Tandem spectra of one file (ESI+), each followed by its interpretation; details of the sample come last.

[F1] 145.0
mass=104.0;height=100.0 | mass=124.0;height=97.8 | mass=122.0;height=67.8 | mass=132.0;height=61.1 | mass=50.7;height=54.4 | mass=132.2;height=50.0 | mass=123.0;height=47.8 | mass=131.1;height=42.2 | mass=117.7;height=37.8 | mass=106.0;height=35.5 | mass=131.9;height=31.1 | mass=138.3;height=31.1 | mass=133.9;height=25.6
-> Best ion formula, uncertain: C5H2N2NaS+. This spectrum alone may not be enough to confirm it. Eluted at 536 s.

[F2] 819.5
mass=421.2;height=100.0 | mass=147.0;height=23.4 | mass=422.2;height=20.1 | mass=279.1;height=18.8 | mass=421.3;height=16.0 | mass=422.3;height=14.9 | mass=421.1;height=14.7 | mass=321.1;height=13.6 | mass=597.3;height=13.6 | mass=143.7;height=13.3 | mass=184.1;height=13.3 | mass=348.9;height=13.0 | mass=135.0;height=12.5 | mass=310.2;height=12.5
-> Tentatively Tri(butoxyethyl)phosphate, CCCCOCCOP(=O)(OCCOCCCC)OCCOCCCC (C18H39O7P, [2M+Na]+). This ion alone may not settle the call. (p = 0.52). Eluted at 413 s.

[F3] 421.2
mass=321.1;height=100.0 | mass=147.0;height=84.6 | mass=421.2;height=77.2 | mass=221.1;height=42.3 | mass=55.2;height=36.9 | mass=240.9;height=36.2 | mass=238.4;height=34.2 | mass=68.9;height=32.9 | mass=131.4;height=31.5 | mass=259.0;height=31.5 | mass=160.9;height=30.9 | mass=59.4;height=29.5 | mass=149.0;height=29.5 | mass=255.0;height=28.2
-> Best ion formula, uncertain: C18H39NaO7P+. This scan alone may not settle the call. Eluted at 413 s.

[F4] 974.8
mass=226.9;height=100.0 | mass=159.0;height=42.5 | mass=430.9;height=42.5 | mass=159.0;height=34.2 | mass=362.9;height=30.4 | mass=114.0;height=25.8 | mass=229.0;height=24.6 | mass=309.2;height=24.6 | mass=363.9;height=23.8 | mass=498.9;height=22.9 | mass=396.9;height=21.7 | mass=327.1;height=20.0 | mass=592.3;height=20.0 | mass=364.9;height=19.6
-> Best ion formula, uncertain: C63H108NO6+. This spectrum alone may not be enough to confirm it. Eluted at 506 s.

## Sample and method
Species named by the depositors: Actinomyces
Instrument: maXis
Title: ICBG Stuffs Upload
Accession: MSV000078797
